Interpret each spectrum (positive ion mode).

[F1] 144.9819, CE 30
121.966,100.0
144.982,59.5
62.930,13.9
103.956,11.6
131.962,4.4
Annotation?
Likely inorganic or metal-containing ion. Observed at 7 s.

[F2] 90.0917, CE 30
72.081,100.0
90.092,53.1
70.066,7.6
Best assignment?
Tentatively Dimethylethanolamine, CN(C)CCO or a related isomer (C4H11NO, [M+H]+). Observed at 9 s.
Annotated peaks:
- 72.081 C4H10N+
- 90.092 precursor
Possible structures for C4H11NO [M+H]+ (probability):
- Dimethylethanolamine, CN(C)CCO (0.45)
- other (0.55)

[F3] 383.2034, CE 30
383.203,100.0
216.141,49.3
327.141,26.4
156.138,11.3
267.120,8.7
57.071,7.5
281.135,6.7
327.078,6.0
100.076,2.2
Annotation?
Best ion formula, uncertain: C18H32NaO7+. Observed at 29 s.

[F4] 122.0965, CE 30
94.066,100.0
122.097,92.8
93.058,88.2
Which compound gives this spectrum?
Likely formula C8H11N ([M+H]+, ion C8H12N+). This scan alone may not settle the call. Observed at 30 s.
Annotated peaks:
- 93.058 C6H7N+•
- 94.066 C6H8N+
- 122.097 precursor
Possible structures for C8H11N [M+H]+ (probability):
- N-ethylaniline, CCNc1ccccc1 (0.35)
- Propylpyridine, CCCc1ccccn1 (0.17)
- 5-Ethyl-2-methylpyridine, CCc1ccc(C)nc1 (0.16)
- other (0.32)

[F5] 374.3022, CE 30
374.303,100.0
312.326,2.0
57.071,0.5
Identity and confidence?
The ion is C22H41NNaO2+. Another ion of the same compound would help confirm this. Observed at 31 s.

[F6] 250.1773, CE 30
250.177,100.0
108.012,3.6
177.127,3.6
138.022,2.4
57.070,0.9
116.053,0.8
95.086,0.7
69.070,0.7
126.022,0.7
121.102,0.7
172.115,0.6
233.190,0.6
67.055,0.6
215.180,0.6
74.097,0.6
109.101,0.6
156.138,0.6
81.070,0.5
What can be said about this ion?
The ion is C13H25NNaO2+. Another ion of the same compound would help confirm this. Observed at 33 s.
Annotated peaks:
- 57.070 C4H9+
- 67.055 C5H7+
- 69.070 C5H9+
- 74.097 C4H12N+
- 81.070 C6H9+
- 95.086 C7H11+
- 109.101 C8H13+
- 121.102 C9H13+
- 156.138 C9H18NO+
- 177.127 C12H17O+
- 250.177 precursor

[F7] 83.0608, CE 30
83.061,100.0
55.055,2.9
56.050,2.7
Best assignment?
Likely formula C4H6N2 ([M+H]+, ion C4H7N2+). Observed at 40 s.

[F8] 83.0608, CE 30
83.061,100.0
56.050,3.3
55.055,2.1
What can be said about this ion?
Likely formula C4H6N2 ([M+H]+, ion C4H7N2+). Observed at 48 s.
Annotated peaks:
- 56.050 C3H6N+
- 83.061 precursor
Possible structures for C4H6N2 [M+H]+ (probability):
- Fomepizole, Cc1cn[nH]c1 (0.12)
- 4-methylimidazole, Cc1cnc[nH]1 (0.05)
- N-methylpyrazole, Cn1cccn1 (0.04)
- 5-methyl-1H-pyrazole, Cc1ccn[nH]1 (0.03)
- 1-Methylimidazole, Cn1ccnc1 (0.03)
- other (0.73)

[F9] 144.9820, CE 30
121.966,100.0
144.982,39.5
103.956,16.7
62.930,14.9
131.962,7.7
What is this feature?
Likely inorganic or metal-containing ion. Observed at 74 s.

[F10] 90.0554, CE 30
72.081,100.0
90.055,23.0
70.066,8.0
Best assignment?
Best ion formula, uncertain: C3H8NO2+. Some main peaks are unassigned, so the spectrum may be mixed. Observed at 114 s.

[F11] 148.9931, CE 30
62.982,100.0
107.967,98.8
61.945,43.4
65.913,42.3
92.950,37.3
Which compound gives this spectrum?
Likely inorganic or metal-containing ion. Observed at 155 s.

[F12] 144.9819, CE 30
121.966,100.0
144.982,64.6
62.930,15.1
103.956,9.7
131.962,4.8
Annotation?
Likely inorganic or metal-containing ion. Observed at 166 s.

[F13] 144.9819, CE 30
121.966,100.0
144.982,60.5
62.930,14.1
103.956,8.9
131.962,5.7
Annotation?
Likely inorganic or metal-containing ion. Observed at 202 s.

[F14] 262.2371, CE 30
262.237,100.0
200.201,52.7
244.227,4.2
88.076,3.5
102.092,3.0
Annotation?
Tentatively 2-[2-(2-hydroxyethoxy)ethyl-octylamino]ethanol, CCCCCCCCN(CCO)CCOCCO (C14H31NO3, [M+H]+). Likely class: Organonitrogen compounds. Observed at 234 s.
Annotated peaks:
- 88.076 C4H10NO+
- 102.092 C5H12NO+
- 200.201 C12H26NO+
- 244.227 C14H30NO2+
- 262.237 precursor
Possible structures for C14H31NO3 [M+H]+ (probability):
- 2-[2-(2-hydroxyethoxy)ethyl-octylamino]ethanol, CCCCCCCCN(CCO)CCOCCO (0.70)
- other (0.30)

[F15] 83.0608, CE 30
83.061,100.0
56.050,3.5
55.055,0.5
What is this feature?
The ion is C4H7N2+. May be an in-source fragment. Observed at 241 s.
Annotated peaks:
- 56.050 C3H6N+
- 83.061 precursor

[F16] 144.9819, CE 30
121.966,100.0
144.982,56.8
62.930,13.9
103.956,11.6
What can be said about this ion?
Likely inorganic or metal-containing ion. Observed at 256 s.

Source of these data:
Source: Mus musculus
Instrument: Thermo Q Exactive HF-X Orbitrap
Material: Liver
Genotype: hepatic Pptc7 knockout
Method: HILIC positive mode
Extract: acetonitrile/methanol/water 4/4/2
Treatment: fasting 18 h
Study: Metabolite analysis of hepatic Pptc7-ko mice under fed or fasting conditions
